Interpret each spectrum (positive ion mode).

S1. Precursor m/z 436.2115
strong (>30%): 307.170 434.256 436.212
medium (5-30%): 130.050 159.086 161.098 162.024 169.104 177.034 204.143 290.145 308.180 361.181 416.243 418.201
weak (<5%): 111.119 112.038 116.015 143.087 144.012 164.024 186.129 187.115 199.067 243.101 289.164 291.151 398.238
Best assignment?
Losses from the precursor: H2O to 418.201, C2H5NO2 to 361.181, C5H7NO3 to 307.170. Ion C18H34N3O7S+, likely [M+H]+ of C18H33N3O7S; structure open. Likely class: Carboxylic acids and derivatives. Confidence 0.87. Elutes at 263 s.
Candidates for C18H33N3O7S [M+H]+, with the chance of each: NC(CCC(=O)NC(CSCCCCCCCCO)C(=O)NCC(=O)O)C(=O)O (in silico): 0.13; CCC(O)CCCCCSCC(NC(=O)CCC(N)C(=O)O)C(=O)NCC(=O)O (in silico): 0.03; none of these: 0.84

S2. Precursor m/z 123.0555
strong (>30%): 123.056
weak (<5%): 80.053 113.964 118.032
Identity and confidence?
Ion C6H7N2O+, likely [M+H]+ of C6H6N2O; structure open. Elutes at 264 s.

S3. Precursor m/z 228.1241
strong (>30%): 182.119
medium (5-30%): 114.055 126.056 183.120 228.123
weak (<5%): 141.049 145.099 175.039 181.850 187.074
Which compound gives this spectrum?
Losses from the precursor: CH2O2 to 182.119. Ion formula C11H18NO4+; adduct and structure open. A better scan would help confirm this. Confidence 0.94. Elutes at 265 s.

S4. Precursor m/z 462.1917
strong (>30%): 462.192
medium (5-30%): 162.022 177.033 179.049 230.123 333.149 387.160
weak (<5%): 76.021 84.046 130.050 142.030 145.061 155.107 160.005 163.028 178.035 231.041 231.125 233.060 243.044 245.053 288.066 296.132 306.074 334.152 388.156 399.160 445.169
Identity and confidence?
Losses from the precursor: C2H5NO2 to 387.160, C5H7NO3 to 333.149. Ion C19H32N3O8S+, likely [M+H]+ of C19H31N3O8S; structure open. A better scan would help confirm this. Confidence 0.72. Elutes at 267 s.

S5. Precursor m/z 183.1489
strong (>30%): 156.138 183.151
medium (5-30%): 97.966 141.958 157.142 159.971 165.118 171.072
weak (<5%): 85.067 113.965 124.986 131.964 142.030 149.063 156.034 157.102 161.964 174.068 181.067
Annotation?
Losses from the precursor: HCN to 156.138. Ion C10H19N2O+, likely [M+H]+ of C10H18N2O; structure open. A better scan would help confirm this. Confidence 0.91. Elutes at 270 s.

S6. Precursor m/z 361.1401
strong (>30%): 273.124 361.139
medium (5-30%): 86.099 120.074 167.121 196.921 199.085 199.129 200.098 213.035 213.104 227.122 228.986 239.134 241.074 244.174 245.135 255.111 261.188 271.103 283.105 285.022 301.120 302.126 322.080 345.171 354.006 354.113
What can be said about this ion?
Losses from the precursor: C2H4O2 to 301.120. Best ion formula, uncertain: C18H21N2O6+. Elutes at 271 s.

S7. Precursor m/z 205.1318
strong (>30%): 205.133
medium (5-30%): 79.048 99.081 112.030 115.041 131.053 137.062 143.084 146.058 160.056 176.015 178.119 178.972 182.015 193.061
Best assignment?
Losses from the precursor: C3H9N to 146.058. Best ion formula, uncertain: C10H18N2NaO+. A better scan would help confirm this. Elutes at 272 s.

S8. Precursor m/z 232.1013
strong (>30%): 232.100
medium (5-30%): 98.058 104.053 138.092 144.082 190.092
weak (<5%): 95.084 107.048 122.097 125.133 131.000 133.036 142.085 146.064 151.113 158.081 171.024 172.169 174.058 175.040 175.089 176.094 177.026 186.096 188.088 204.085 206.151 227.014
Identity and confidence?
Losses from the precursor: C2H2O to 190.092, CH2O2 to 186.096. Best ion formula, uncertain: C10H18NO3S+. A better scan would help confirm this. Elutes at 275 s.

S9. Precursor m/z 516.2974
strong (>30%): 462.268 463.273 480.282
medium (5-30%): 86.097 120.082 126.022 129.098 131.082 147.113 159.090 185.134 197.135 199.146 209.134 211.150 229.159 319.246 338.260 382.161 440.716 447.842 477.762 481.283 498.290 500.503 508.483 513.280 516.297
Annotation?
Losses from the precursor: H2O to 498.290, 3 H2O to 462.268. Best ion formula, uncertain: C26H46NO7S+. Likely class: Steroids and steroid derivatives. Confidence 0.62. Elutes at 276 s.

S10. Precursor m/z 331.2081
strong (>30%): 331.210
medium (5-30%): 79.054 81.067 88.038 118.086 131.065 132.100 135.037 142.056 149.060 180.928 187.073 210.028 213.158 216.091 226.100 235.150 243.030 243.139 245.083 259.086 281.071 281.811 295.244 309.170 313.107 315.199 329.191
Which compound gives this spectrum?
By mass alone: 118.086 C5H12NO2+. Elutes at 280 s.

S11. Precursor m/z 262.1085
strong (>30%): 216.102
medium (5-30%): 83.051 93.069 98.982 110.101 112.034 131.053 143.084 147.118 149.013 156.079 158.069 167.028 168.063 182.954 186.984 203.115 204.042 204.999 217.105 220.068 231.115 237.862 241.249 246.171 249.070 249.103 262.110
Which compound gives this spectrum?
Best ion formula, uncertain: C14H16NO4+. Confidence 0.72. Elutes at 281 s.

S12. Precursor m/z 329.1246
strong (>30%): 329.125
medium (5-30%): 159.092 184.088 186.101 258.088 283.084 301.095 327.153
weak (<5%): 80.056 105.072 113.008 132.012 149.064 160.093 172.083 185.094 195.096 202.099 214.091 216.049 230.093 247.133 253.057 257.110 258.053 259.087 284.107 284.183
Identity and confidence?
Losses from the precursor: C2H4 to 301.095, C2H6O to 283.084. By mass alone: 159.092 C10H11N2+. Often a marker: 159.092 (tryptophan immonium); isomers are possible. Elutes at 282 s.

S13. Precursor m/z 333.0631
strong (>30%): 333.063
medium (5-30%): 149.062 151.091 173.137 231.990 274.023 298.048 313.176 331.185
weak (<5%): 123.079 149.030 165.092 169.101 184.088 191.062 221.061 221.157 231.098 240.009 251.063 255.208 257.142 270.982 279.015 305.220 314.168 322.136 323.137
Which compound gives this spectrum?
Ion formula C12H14N4NaO4S+; adduct and structure open. Another ion of the same compound would help confirm this. Elutes at 287 s.

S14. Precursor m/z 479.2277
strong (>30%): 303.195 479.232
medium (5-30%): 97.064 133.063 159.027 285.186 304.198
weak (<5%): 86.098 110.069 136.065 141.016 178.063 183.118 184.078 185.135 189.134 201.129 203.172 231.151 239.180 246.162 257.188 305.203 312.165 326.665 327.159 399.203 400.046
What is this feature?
Losses from the precursor: C6H8O6 to 303.195. Ion C25H35O9+, likely [M+H]+ of C25H34O9; structure open. A better scan would help confirm this. Confidence 0.73. Elutes at 288 s.
Candidates for C25H34O9 [M+H]+, with the chance of each: 4-Hadg, CC12CCC3C(CCC4=C(OC5OC(C(=O)O)C(O)C(O)C5O)C(=O)CCC43C)C1CCC2=O: 0.15; none of these: 0.85

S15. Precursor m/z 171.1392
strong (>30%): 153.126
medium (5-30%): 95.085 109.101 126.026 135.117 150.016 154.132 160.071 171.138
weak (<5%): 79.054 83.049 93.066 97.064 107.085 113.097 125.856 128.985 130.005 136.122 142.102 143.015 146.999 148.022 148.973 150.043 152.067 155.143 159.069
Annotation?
Ion C10H19O2+, likely [M+H]+ of C10H18O2; structure open. Elutes at 291 s.

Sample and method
Organism or sample type: Mus musculus
Acquired on: maXis
Material: liver
Project: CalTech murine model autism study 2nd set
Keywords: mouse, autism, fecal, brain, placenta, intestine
